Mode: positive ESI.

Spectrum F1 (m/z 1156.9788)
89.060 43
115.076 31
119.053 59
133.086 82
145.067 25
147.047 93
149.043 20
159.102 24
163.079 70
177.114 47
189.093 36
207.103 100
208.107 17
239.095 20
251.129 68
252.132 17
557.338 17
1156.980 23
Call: Fragments with one fitting formula: 115.076 C6H11O2+, 89.060 C4H9O2+. Commonly read as 89.060 (polyethylene glycol unit), though other structures fit. RT 588 s.

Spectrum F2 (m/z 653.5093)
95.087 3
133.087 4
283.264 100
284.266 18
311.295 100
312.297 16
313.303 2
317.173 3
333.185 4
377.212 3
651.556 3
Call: Ion formula probably C37H74KO6+. Another ion of the same compound would help confirm this. RT 591 s.
Peak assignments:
  311.295 C20H39O2+

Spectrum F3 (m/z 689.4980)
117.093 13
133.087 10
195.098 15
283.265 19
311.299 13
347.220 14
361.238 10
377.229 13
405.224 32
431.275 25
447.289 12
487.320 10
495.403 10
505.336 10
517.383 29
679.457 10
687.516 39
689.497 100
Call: Not annotated. RT 551 s.

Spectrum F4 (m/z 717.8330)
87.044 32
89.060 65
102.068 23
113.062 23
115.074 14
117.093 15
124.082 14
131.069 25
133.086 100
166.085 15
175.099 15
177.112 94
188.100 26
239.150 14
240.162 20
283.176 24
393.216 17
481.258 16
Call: Fragments with one fitting formula: 89.060 C4H9O2+, 87.044 C4H7O2+. Commonly read as 89.060 (polyethylene glycol unit), though other structures fit. RT 265 s.

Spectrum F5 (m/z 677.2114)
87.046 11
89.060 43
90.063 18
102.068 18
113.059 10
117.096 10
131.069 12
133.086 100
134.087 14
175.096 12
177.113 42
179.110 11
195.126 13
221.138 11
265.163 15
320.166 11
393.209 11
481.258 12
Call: Fragments with one fitting formula: 89.060 C4H9O2+. Commonly read as 89.060 (polyethylene glycol unit), though other structures fit. RT 264 s.

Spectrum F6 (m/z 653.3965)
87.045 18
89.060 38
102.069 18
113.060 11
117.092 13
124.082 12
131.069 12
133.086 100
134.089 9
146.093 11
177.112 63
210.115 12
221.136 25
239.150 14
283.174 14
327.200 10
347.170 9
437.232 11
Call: Fragments with one fitting formula: 89.060 C4H9O2+, 87.045 C4H7O2+. Commonly read as 89.060 (polyethylene glycol unit), though other structures fit. RT 267 s.

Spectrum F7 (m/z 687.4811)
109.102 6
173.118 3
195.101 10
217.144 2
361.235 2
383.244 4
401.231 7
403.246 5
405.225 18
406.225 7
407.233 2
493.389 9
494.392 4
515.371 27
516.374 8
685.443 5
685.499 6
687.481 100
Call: Fragments with one fitting formula: 109.102 C8H13+. RT 532 s.

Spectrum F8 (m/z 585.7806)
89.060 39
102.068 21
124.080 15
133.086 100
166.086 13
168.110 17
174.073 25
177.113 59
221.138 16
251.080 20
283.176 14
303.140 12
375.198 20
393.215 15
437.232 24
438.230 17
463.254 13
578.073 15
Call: Fragments with one fitting formula: 89.060 C4H9O2+. Commonly read as 89.060 (polyethylene glycol unit), though other structures fit. RT 268 s.

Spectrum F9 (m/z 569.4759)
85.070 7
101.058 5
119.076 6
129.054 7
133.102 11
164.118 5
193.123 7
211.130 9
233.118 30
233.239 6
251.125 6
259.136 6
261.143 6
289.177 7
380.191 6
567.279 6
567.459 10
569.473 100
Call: Fragments with one fitting formula: 164.118 C9H14N3+. RT 570 s.

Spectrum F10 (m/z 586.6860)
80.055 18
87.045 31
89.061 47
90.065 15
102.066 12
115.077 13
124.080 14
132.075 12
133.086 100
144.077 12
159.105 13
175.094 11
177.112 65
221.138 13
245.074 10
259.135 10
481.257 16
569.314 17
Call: Fragments with one fitting formula: 89.061 C4H9O2+, 87.045 C4H7O2+. Commonly read as 89.061 (polyethylene glycol unit), though other structures fit. RT 265 s.

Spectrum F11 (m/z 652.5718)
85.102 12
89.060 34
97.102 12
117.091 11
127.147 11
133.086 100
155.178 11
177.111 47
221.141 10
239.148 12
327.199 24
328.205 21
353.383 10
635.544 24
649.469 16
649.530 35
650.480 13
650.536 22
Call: Ion formula probably C36H78NO8+. Class: Organooxygen compounds. RT 566 s.
Peak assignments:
  635.544 C36H75O8+ (loss of NH3)
  239.148 C10H23O6+
  117.091 C6H13O2+
  97.102 C7H13+
  85.102 C6H13+

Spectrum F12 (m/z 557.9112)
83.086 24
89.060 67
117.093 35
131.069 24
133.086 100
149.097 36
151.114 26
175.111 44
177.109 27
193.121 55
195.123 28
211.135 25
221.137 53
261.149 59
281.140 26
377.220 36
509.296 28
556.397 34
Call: Fragments with one fitting formula: 149.097 C10H13O+, 89.060 C4H9O2+, 83.086 C6H11+. Commonly read as 89.060 (polyethylene glycol unit), though other structures fit. RT 556 s.

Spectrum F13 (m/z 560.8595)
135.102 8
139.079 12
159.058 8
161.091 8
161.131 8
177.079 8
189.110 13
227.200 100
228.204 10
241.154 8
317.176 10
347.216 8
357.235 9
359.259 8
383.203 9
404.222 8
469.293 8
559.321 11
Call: Fragments with one fitting formula: 135.102 C6H15O3+. RT 369 s.

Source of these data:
Organism or sample type: Homo sapiens
Mass spectrometer: maXis
Sample: treatment: immunosuppressant therapy after organ transplant; clinical group: transplant recipients, chronic illness; time: clinic visit; extract: methanol 100%; material: hand skin swab; method: reverse phase C18, ESI positive, maXis Impact HD; side: Left
Data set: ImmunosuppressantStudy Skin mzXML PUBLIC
